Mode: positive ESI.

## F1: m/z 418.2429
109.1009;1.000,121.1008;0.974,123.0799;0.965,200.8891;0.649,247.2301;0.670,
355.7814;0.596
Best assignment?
Best ion formula, uncertain: C20H36NO8+. This scan alone may not settle the call. (p = 0.78). RT = 195 s.
Chance of each structure: mycalamide C, C=C1CC(OC)(C(O)C(=O)NCC2OC(CO)C(C)(C)C(O)C2O)OC(C)C1C as [M+H]+, p=0.07; CCCCC(O)C=CC(=O)OC1C(C)OC2(CO)C(O)C(C)C(=O)OC2C1C as [M+NH4]+, p=0.03; other, p=0.90

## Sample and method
Source: Homo sapiens
MS platform: LTQ Orbitrap Velos
Extract: chloroform/methanol lipid phase (MPLEx)
Time: 72 h
Treatment: mock infection (no virus)
Material: hepatocarcinoma cell line cells
Method: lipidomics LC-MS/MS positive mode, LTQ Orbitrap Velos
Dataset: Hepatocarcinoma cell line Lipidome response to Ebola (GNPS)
